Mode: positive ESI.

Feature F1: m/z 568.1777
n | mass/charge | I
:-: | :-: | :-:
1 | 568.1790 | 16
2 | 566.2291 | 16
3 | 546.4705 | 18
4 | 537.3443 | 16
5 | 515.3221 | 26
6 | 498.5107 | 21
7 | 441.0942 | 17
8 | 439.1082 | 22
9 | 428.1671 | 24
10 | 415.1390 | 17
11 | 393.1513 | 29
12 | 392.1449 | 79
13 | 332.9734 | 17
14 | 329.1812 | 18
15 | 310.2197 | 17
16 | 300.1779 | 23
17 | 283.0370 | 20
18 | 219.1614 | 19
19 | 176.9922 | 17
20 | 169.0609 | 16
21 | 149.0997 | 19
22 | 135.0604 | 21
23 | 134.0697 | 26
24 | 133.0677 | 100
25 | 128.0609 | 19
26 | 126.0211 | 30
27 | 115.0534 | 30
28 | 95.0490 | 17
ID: Best ion formula, uncertain: C30H28F2NO8+. This ion alone may not settle the call. Elutes at 5.4 min.

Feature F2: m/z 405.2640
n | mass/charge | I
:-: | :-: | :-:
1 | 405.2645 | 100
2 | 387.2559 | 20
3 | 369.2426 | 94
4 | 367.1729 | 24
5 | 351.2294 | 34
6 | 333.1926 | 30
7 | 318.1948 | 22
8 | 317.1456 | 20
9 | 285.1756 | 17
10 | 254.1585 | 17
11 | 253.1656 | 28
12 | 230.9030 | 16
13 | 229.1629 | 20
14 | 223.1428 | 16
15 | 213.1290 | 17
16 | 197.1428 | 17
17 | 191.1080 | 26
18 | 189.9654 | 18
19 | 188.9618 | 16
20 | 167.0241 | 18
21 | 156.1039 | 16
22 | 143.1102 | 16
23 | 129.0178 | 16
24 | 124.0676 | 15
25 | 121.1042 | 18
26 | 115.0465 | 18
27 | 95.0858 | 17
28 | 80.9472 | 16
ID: Best ion formula, uncertain: C24H37O5+. Some main peaks are unassigned, so the spectrum may be mixed. Elutes at 5.4 min.

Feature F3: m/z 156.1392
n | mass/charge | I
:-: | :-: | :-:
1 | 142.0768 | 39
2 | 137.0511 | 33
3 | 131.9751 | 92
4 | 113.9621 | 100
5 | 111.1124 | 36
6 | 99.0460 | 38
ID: Best ion formula, uncertain: C9H18NO+. A better scan would help confirm this. Some main peaks are unassigned, so the spectrum may be mixed. Elutes at 5.5 min.

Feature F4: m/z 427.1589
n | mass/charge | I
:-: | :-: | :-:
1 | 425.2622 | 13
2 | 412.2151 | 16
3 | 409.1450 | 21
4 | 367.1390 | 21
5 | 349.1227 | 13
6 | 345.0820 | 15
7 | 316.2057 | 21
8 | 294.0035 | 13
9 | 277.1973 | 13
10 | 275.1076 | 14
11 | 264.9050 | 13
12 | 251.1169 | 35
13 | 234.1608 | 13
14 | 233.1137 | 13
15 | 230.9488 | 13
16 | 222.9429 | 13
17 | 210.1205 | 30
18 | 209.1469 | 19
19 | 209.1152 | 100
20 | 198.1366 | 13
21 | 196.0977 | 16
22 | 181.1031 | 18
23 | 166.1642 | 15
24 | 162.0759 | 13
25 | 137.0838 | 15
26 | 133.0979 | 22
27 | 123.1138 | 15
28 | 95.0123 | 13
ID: Best ion formula, uncertain: C20H27O10+. A better scan would help confirm this. Some main peaks are unassigned, so the spectrum may be mixed. Elutes at 5.5 min.

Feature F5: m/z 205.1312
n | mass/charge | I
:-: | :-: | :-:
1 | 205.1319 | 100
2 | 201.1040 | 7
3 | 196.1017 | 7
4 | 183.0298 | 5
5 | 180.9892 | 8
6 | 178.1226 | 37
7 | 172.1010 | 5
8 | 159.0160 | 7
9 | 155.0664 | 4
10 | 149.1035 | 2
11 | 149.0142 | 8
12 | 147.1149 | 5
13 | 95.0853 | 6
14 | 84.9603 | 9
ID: Ion formula C10H18N2NaO+; adduct and structure open. This ion alone may not settle the call. Elutes at 5.6 min.

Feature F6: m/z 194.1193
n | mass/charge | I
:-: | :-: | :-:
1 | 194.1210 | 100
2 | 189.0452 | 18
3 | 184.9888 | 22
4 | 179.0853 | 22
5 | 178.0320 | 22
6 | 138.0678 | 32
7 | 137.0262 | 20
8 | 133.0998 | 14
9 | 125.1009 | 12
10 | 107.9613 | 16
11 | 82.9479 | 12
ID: Likely inorganic or metal-containing ion. A better scan would help confirm this. Elutes at 5.6 min.

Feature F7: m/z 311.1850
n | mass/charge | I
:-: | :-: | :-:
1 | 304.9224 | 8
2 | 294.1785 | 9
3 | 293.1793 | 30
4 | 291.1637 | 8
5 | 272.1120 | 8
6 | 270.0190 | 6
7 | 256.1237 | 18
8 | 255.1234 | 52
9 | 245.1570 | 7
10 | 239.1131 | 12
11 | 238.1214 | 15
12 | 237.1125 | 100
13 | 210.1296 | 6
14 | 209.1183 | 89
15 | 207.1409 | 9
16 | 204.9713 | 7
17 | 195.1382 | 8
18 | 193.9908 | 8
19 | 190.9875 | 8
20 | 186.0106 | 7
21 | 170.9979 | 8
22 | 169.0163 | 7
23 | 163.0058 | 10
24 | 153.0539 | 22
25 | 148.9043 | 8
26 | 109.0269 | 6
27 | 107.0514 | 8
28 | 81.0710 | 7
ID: Best ion formula, uncertain: C17H27O5+. Elutes at 6.3 min.

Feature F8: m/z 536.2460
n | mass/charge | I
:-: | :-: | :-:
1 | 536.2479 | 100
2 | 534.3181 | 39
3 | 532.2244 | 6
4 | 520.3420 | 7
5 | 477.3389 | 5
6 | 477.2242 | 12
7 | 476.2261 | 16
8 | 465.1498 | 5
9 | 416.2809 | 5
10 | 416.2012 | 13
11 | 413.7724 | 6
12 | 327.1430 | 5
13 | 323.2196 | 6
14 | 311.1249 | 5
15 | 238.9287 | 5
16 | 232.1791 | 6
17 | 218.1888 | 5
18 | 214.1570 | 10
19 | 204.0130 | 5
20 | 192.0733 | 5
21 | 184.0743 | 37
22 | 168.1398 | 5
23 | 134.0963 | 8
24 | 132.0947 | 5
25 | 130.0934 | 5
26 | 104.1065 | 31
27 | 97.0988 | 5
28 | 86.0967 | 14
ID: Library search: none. Formula: undetermined. Neutral losses: C2H4O2 to 476.2261. By mass alone: 134.0963 C9H12N+, 104.1065 C5H14NO+, 86.0967 C5H12N+. Often a marker: 104.1065 (choline); isomers are possible. Elutes at 6.7 min.

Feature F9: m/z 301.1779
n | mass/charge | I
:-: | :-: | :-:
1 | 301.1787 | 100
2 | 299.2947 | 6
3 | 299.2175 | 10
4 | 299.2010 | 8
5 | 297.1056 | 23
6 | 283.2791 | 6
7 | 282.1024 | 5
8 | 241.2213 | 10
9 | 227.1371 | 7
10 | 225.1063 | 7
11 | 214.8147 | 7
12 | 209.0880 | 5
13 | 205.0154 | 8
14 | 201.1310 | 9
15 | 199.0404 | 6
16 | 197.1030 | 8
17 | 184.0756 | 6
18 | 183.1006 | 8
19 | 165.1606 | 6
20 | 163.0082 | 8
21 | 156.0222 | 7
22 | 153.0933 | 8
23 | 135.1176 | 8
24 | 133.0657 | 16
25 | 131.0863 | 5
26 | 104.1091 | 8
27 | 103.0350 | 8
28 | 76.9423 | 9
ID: Best ion formula, uncertain: C17H26NaO3+. Elutes at 7.4 min.

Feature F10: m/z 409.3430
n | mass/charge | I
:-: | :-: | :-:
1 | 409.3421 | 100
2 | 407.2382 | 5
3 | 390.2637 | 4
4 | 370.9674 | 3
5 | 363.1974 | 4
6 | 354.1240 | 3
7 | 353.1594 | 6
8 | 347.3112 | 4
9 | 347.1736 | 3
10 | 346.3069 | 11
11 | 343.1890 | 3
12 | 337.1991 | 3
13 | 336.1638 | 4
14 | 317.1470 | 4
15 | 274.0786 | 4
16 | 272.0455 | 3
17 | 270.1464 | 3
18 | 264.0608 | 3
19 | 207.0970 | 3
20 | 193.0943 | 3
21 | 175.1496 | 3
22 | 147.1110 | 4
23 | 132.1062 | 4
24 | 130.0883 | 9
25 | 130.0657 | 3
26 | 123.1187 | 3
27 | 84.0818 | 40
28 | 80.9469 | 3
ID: Main product ions: 130.0657 C9H8N+, 84.0818 C5H10N+. Ion C24H45N2O3+, likely [M+H]+ of C24H44N2O3; structure open. Elutes at 7.4 min.

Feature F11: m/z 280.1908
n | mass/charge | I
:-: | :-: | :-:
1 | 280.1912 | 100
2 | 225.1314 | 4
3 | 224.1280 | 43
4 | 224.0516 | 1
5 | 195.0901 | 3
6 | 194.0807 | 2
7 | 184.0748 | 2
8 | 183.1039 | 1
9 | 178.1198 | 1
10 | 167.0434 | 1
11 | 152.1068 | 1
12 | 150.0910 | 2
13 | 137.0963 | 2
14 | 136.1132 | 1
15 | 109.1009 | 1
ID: Ion formula C16H26NO3+; adduct and structure open. A better scan would help confirm this. Elutes at 7.8 min.

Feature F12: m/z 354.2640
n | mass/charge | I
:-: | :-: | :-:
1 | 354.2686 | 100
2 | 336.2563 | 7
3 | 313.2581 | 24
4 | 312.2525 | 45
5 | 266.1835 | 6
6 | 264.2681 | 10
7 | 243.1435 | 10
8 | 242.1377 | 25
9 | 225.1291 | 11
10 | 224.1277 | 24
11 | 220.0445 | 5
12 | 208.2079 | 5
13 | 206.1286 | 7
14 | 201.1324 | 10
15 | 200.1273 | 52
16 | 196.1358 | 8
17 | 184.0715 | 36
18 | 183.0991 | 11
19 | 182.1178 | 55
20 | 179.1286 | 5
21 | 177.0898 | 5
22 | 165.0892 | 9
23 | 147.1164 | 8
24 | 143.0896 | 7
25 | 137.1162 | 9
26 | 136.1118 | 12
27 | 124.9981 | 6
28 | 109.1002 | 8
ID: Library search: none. Formula candidates: C20H36NO4+ 0.92. Top candidate: [M+H]+ of C20H35NO4. Neutral losses: C2H2O to 312.2525. By mass alone: 147.1164 C11H15+, 136.1118 C9H14N+. Elutes at 8.0 min.

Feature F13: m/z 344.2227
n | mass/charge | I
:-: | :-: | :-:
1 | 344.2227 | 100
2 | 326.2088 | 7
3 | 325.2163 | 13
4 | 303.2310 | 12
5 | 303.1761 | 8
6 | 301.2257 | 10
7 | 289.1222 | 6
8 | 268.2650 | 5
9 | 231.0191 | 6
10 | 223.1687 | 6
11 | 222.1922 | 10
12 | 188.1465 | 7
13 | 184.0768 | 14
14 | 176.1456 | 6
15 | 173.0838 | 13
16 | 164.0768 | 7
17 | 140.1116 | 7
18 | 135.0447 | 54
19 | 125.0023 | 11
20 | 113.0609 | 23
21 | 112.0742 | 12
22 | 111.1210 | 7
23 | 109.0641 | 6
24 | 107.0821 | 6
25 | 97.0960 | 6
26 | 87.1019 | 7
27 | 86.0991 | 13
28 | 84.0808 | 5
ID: Fragment formulas: 223.1687 C14H23O2+, 135.0447 C8H7O2+, 109.0641 C7H9O+, 84.0808 C5H10N+. Ion C21H30NO3+, likely [M+H]+ of C21H29NO3; structure open. Elutes at 8.4 min.

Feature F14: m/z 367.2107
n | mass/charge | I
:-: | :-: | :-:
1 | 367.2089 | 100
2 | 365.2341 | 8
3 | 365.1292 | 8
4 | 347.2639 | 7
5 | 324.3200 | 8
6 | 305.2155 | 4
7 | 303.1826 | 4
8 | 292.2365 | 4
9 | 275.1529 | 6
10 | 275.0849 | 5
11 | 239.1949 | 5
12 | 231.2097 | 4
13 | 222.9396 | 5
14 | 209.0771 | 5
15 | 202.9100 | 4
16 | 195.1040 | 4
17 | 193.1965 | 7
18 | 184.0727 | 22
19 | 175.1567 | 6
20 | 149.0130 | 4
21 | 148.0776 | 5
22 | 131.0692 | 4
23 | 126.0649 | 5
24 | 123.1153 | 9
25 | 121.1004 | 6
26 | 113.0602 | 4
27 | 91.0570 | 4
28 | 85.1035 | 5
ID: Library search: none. Formula: undetermined. By mass alone: 113.0602 C6H9O2+. Elutes at 8.4 min.

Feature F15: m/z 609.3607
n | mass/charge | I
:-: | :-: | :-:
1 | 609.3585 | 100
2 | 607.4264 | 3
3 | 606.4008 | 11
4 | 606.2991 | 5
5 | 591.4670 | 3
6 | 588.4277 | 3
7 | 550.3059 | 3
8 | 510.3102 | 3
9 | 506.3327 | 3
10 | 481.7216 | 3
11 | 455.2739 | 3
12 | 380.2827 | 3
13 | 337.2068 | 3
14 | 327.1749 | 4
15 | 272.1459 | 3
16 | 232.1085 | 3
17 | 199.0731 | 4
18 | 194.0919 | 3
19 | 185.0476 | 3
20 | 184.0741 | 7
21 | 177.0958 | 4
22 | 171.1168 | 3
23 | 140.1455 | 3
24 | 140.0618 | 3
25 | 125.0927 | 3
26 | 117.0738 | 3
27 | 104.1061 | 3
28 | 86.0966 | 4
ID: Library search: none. Formula: undetermined. By mass alone: 171.1168 C13H15+, 86.0966 C5H12N+. Elutes at 8.9 min.

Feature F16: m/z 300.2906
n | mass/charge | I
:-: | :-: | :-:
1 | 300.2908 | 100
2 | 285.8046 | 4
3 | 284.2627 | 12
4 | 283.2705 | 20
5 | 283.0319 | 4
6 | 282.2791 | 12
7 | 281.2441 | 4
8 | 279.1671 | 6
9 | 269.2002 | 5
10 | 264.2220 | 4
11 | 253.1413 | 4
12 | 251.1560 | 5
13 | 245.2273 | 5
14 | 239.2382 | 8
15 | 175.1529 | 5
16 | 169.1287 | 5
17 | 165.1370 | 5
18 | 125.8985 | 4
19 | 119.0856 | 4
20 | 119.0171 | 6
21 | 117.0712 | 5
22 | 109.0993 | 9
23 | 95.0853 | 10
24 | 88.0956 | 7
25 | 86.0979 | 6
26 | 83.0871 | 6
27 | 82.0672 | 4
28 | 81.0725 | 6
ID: Ion formula C18H38NO2+; adduct and structure open. Elutes at 9.2 min.

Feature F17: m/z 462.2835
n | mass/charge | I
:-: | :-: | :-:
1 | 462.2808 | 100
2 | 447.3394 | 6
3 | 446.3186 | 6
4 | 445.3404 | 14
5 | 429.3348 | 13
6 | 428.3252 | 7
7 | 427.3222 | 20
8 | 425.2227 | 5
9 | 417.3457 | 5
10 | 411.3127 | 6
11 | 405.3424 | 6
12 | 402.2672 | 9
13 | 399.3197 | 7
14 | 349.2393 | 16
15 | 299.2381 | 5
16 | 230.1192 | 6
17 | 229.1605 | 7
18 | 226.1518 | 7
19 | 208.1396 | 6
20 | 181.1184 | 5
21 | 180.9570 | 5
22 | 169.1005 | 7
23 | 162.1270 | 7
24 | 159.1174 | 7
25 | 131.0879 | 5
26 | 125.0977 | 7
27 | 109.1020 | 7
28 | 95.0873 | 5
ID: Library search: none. Formula: undetermined. By mass alone: 169.1005 C13H13+, 159.1174 C12H15+. Elutes at 9.2 min.

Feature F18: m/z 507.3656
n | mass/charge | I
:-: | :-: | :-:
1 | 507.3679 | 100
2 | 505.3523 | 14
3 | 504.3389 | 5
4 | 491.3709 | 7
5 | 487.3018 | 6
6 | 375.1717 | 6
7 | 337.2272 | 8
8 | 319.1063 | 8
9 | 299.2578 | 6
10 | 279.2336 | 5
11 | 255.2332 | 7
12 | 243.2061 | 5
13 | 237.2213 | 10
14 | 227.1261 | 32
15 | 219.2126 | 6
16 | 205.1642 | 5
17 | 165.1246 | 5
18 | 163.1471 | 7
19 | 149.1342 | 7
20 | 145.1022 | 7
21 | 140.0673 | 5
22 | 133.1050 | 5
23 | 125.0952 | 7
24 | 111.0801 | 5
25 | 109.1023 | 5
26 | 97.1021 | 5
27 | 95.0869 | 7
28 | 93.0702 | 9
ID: Best ion formula, uncertain: C28H52NaO6+. Elutes at 9.9 min.

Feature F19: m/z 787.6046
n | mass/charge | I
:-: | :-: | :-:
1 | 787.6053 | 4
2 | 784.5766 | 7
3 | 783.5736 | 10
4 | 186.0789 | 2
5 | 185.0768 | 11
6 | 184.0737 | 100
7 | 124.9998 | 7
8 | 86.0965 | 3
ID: Ion formula C44H85NO8P+; adduct and structure open. Likely class: Glycerophospholipids. What was isolated is the M+1 isotope of that ion. Elutes at 11.6 min.

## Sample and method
Species: Homo sapiens
Instrument: maXis 4G
Preparation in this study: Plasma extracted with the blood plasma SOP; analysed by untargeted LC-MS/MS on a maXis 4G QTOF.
Clinical group: healthy
Material: blood plasma
Project: Nobel twin study blood plasma
